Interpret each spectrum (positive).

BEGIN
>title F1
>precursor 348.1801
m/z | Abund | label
86.096 | 14 | C5H12N+
112.075 | 28 | C6H10NO+
123.044 | 14 | C7H7O2+
131.049 | 47 | C9H7O+
135.043 | 45 | C8H7O2+
138.091 | 30 | C8H12NO+
139.095 | 8 | 
149.023 | 43 | C8H5O3+
151.039 | 100 | C8H7O3+
152.107 | 8 | C9H14NO+
159.043 | 43 | C10H7O2+
161.059 | 47 | C10H9O2+
175.039 | 13 | C10H7O3+
179.070 | 61 | C10H11O3+
187.039 | 46 | C11H7O3+
188.045 | 50 | 
189.054 | 69 | C11H9O3+
217.049 | 79 | C12H9O4+
273.136 | 24 | C16H19NO3+•
274.143 | 38 | C16H20NO3+ loss of C3H6O2
302.138 | 73 | C17H20NO4+ loss of C2H6O
303.143 | 15 | 
END
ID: Likely formula C19H25NO5 ([M+H]+, ion C19H26NO5+). Estimated probability 0.76. Elutes at 5.3 min.
Chance of each structure for C19H25NO5 [M+H]+: CCOC(c1ccc2c(c1)OCO2)C(O)C=CC(=O)N1CCCCC1 (in silico) 13%; something else 87%

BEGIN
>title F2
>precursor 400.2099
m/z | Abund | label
135.042 | 2 | C6H8NaO2+
151.072 | 2 | C7H12NaO2+
181.060 | 2 | 
181.086 | 16 | C10H13O3+
182.087 | 3 | 
382.199 | 19 | C21H29NNaO4+ loss of H2O
383.203 | 3 | 
400.209 | 100 | C21H31NNaO5+ precursor
END
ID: Best ion formula, uncertain: C21H31NNaO5+. Estimated probability 0.59. Elutes at 5.4 min.

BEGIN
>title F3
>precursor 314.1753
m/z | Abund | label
85.029 | 17 | C4H5O2+
86.097 | 7 | C5H12N+
129.070 | 20 | C10H9+
130.072 | 3 | 
131.048 | 4 | 
135.042 | 6 | 
149.059 | 6 | C9H9O2+
157.064 | 29 | C11H9O+
158.067 | 4 | 
159.047 | 3 | 
167.025 | 4 | 
173.057 | 7 | 
187.075 | 100 | C12H11O2+
188.079 | 8 | 
199.073 | 5 | 
201.058 | 5 | 
201.090 | 4 | C13H13O2+
229.086 | 13 | C14H13O3+ loss of C5H11N
230.088 | 4 | 
257.174 | 3 | 
282.051 | 5 | 
END
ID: Composition C19H24NO3+; not identified further. A better scan would help confirm this. Estimated probability 0.91. Elutes at 5.4 min.

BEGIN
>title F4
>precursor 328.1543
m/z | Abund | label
86.095 | 23 | C5H12N+
110.022 | 46 | 
112.076 | 33 | C6H10NO+
129.071 | 19 | 
131.048 | 60 | 
135.043 | 57 | C8H7O2+
138.090 | 55 | C8H12NO+
140.106 | 26 | C8H14NO+
149.023 | 30 | C8H5O3+
152.106 | 23 | 
157.065 | 47 | C11H9O+
161.061 | 28 | 
166.085 | 65 | C9H12NO2+
168.101 | 31 | C9H14NO2+
169.109 | 100 | 
185.059 | 37 | C12H9O2+
187.076 | 23 | 
197.061 | 25 | 
213.055 | 32 | C13H9O3+
215.071 | 39 | C13H11O3+
225.052 | 21 | 
243.064 | 29 | C14H11O4+ loss of C5H11N
END
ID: Likely formula C19H21NO4 ([M+H]+, ion C19H22NO4+). Estimated probability 0.80. Elutes at 5.6 min.

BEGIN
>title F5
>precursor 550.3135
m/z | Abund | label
86.096 | 6 | C5H12N+
104.106 | 16 | C5H14NO+
110.073 | 3 | 
125.002 | 4 | 
184.073 | 100 | 
185.074 | 7 | 
279.167 | 4 | 
280.179 | 3 | 
283.094 | 8 | C10H20O7P+
532.305 | 3 | 
550.312 | 15 | C26H49NO9P+ precursor
END
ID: Likely formula C26H48NO9P ([M+H]+, ion C26H49NO9P+). Likely class: Glycerophospholipids. Estimated probability 0.87. Elutes at 5.6 min.

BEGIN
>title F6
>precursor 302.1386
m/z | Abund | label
69.070 | 6 | C5H9+
84.081 | 4 | 
103.055 | 6 | C8H7+
112.075 | 100 | C6H10NO+
113.078 | 7 | 
124.112 | 22 | C8H14N+
125.116 | 4 | 
131.049 | 26 | C9H7O+
135.044 | 6 | C8H7O2+
152.106 | 70 | C9H14NO+
153.111 | 8 | 
159.043 | 10 | C10H7O2+
161.059 | 14 | C10H9O2+
173.059 | 5 | C11H9O2+
187.040 | 5 | 
189.054 | 21 | C11H9O3+
199.040 | 69 | 
200.042 | 8 | 
217.050 | 7 | C12H9O4+ loss of C5H11N
256.137 | 4 | 
284.129 | 18 | 
END
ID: Tentatively O=C(C1OC1C=Cc1ccc2c(c1)OCO2)N1CCCCC1 or a related isomer (C17H19NO4, [M+H]+). Likely class: Benzodioxoles. Estimated probability 0.64. Elutes at 5.7 min.
Chance of each structure for C17H19NO4 [M+H]+: O=C(C1OC1C=Cc1ccc2c(c1)OCO2)N1CCCCC1 23%; something else 77%

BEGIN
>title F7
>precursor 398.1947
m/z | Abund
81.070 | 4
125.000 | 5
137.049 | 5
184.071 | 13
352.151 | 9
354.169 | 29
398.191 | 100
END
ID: Precursor loses C2H6O to 352.151. Small ions: 81.070 C6H9+. No formula scored well. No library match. Elutes at 5.8 min.

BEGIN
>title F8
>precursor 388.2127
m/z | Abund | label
98.059 | 14 | C5H8NO+
107.048 | 6 | C7H7O+
135.043 | 100 | C8H7O2+
136.046 | 10 | 
136.112 | 6 | C9H14N+
161.062 | 5 | 
164.110 | 5 | 
167.086 | 6 | C13H11+
173.061 | 10 | 
178.121 | 19 | 
180.141 | 7 | 
184.073 | 10 | 
189.055 | 7 | C11H9O3+
195.078 | 6 | 
203.068 | 7 | 
223.078 | 7 | 
225.090 | 20 | C15H13O2+
253.087 | 15 | 
342.169 | 32 | C20H24NO4+ loss of C2H6O
343.172 | 7 | 
356.185 | 8 | C21H26NO4+ loss of CH4O
386.291 | 5 | 
END
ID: Best ion formula, uncertain: C22H30NO5+. Estimated probability 0.80. Elutes at 5.8 min.

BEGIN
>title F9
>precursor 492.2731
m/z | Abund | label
105.069 | 9 | C8H9+
121.101 | 8 | C9H13+
125.097 | 10 | 
133.101 | 12 | C10H13+
135.119 | 9 | 
137.045 | 6 | C4H9O5+
147.116 | 7 | C11H15+
151.111 | 41 | C10H15O+
152.116 | 9 | 
161.131 | 10 | C12H17+
179.144 | 9 | 
184.074 | 54 | 
231.211 | 6 | C17H27+
241.195 | 11 | C18H25+
249.218 | 8 | 
259.203 | 10 | 
277.217 | 80 | C18H29O2+
278.219 | 25 | 
320.257 | 8 | C20H34NO2+
337.278 | 13 | 
351.252 | 100 | C21H35O4+
352.254 | 14 | 
END
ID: Best ion formula, uncertain: C23H43NO8P+. Likely class: Glycerophospholipids. Estimated probability 0.89. Elutes at 5.9 min.

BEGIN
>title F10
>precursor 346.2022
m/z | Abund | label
72.081 | 20 | C4H10N+
107.086 | 4 | 
117.068 | 4 | 
135.044 | 100 | C8H7O2+
135.080 | 5 | C9H11O+
136.048 | 9 | 
149.012 | 4 | 
161.061 | 4 | 
184.072 | 10 | 
199.111 | 4 | C14H15O+
229.120 | 12 | 
257.117 | 13 | C16H17O3+ loss of C4H11NO
346.201 | 46 | C20H28NO4+ precursor
END
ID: Best ion formula, uncertain: C20H28NO4+. Estimated probability 0.77. Elutes at 6.0 min.

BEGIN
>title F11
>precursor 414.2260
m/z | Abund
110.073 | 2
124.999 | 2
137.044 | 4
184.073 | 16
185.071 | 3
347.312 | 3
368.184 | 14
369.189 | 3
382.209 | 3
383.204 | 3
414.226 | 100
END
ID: Precursor loses C2H6O to 368.184. Ranked ion formulas (unconfirmed): C17H37NO8P+, score 0.28. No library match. Elutes at 6.0 min.

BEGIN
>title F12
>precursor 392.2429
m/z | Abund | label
72.081 | 22 | C4H10N+
86.096 | 31 | C5H12N+
105.069 | 10 | C8H9+
107.084 | 10 | 
135.044 | 100 | C8H7O2+
145.102 | 12 | 
159.117 | 21 | C12H15+
161.134 | 11 | 
184.073 | 26 | 
213.161 | 9 | 
229.119 | 9 | 
257.117 | 21 | 
275.128 | 11 | C16H19O4+
337.249 | 9 | 
346.201 | 77 | C20H28NO4+ loss of C2H6O
347.203 | 10 | 
355.264 | 38 | 
356.263 | 13 | 
360.219 | 53 | 
361.222 | 15 | 
373.272 | 11 | 
374.281 | 12 | 
END
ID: Best ion formula, uncertain: C22H34NO5+. Estimated probability 0.80. Elutes at 6.0 min.

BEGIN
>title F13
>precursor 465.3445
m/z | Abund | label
110.071 | 92 | C5H8N3+
111.073 | 6 | 
152.082 | 41 | C7H10N3O+
153.084 | 5 | 
156.076 | 100 | C6H10N3O2+
157.080 | 9 | 
164.082 | 16 | C8H10N3O+
180.076 | 12 | C8H10N3O2+
184.073 | 8 | 
192.076 | 3 | 
198.087 | 35 | C8H12N3O3+
199.092 | 4 | 
210.088 | 26 | C9H12N3O3+
268.264 | 36 | C17H34NO+
269.265 | 8 | 
328.285 | 10 | C19H38NO3+
419.340 | 4 | 
465.345 | 22 | C25H45N4O4+ precursor
END
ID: Tentatively CCCCCCCCCCCCCCCC(=O)NCCC(=O)NC(Cc1cnc[nH]1)C(=O)O or a related isomer (C25H44N4O4, [M+H]+). Estimated probability 0.50. Elutes at 6.1 min.
Chance of each structure for C25H44N4O4 [M+H]+: CCCCCCCCCCCCCCCC(=O)NCCC(=O)NC(Cc1cnc[nH]1)C(=O)O 50%; O=CCCCCCCCCCCCCCCCNCCC(=O)NC(Cc1cnc[nH]1)C(=O)O (in silico) 3%; something else 47%

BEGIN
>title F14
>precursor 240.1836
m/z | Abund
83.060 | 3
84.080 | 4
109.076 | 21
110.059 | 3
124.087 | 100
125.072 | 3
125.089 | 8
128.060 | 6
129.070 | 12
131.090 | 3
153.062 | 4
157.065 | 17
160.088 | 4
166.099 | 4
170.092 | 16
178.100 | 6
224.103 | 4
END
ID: Small ions: 109.076 C6H9N2+. No formula scored well. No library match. Elutes at 6.1 min.

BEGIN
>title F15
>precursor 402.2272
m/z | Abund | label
86.096 | 7 | C5H12N+
112.076 | 15 | C6H10NO+
133.063 | 9 | 
135.044 | 100 | C8H7O2+
150.128 | 9 | C10H16N+
154.122 | 9 | C9H16NO+
161.061 | 8 | 
173.057 | 9 | 
178.121 | 9 | C11H16NO+
184.073 | 29 | 
192.137 | 13 | 
193.086 | 18 | C11H13O3+
194.151 | 11 | 
203.070 | 8 | C12H11O3+
210.087 | 9 | 
211.076 | 10 | 
225.092 | 15 | 
253.083 | 15 | 
338.174 | 8 | C21H24NO3+ loss of C2H8O2
356.184 | 57 | C21H26NO4+ loss of C2H6O
357.189 | 8 | 
358.198 | 8 | 
END
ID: Best ion formula, uncertain: C23H32NO5+. Estimated probability 0.74. Elutes at 6.2 min.

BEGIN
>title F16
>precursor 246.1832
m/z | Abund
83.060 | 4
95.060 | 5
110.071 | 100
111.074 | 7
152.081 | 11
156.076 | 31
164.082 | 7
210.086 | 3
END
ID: No formula scored well. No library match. Elutes at 6.3 min.

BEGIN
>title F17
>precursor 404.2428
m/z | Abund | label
86.096 | 13 | C5H12N+
105.071 | 3 | 
110.071 | 6 | 
112.077 | 3 | 
124.999 | 3 | 
133.064 | 8 | C9H9O+
135.044 | 100 | C8H7O2+
136.048 | 11 | 
149.023 | 4 | 
151.076 | 5 | C9H11O2+
156.075 | 3 | 
184.073 | 18 | 
185.060 | 4 | 
197.097 | 4 | 
213.092 | 9 | C14H13O2+
227.109 | 6 | 
245.115 | 7 | 
255.101 | 4 | 
331.313 | 4 | 
358.201 | 49 | C21H28NO4+ loss of C2H6O
359.207 | 12 | 
END
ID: Best ion formula, uncertain: C23H34NO5+. Estimated probability 0.76. Elutes at 6.3 min.

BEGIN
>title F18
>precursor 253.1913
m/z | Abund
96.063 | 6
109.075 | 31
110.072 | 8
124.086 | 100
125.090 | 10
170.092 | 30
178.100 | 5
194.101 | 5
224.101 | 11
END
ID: No formula scored well. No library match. Elutes at 6.3 min.

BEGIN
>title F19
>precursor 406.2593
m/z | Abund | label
86.096 | 66 | 
87.099 | 3 | 
107.085 | 5 | C8H11+
124.998 | 3 | 
135.043 | 72 | C8H7O2+
136.049 | 3 | 
161.059 | 4 | 
162.067 | 5 | 
173.060 | 4 | C11H9O2+
175.076 | 4 | 
184.073 | 15 | 
193.088 | 5 | 
199.111 | 4 | C14H15O+
203.107 | 4 | C13H15O2+
208.108 | 8 | 
229.121 | 8 | C15H17O2+
257.118 | 13 | 
275.129 | 7 | 
360.217 | 100 | C21H30NO4+ loss of C2H6O
361.220 | 23 | 
362.225 | 4 | 
END
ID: Best ion formula, uncertain: C23H36NO5+. Estimated probability 0.54. Elutes at 6.4 min.

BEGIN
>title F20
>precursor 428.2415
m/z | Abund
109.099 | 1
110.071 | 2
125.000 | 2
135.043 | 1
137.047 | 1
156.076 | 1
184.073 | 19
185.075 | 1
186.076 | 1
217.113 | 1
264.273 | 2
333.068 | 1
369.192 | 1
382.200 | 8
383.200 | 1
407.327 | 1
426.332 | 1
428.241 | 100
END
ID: Precursor loses C2H6O to 382.200. Small ions: 156.076 C6H10N3O2+, 110.071 C5H8N3+. No formula scored well. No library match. Elutes at 6.4 min.

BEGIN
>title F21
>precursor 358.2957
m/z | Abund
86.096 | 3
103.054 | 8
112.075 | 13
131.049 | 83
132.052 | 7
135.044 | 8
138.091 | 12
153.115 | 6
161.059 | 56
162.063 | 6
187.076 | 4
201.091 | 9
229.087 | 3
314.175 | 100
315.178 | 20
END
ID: Composition C20H40NO4+; not identified further. A better scan would help confirm this. Elutes at 6.5 min.

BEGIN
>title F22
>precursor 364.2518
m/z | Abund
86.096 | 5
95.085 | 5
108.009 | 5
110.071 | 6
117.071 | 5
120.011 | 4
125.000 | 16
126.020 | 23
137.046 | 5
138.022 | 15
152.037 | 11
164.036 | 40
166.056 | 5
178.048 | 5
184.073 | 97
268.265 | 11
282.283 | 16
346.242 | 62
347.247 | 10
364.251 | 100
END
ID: Small ions: 110.071 C5H8N3+, 95.085 C7H11+, 86.096 C5H12N+. No formula scored well. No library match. Elutes at 6.9 min.

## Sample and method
Source given for the study: food metagenome
Mass spectrometer: maXis
Extract: ethanol-water (19:1)
Setting: solid material, frozen
Material: Egg_omelet_or_scrambled_egg_with_meat_made_without_fat
Method: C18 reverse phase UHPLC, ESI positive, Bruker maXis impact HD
Data set: GFOP - Food - Beverage - Data set 1
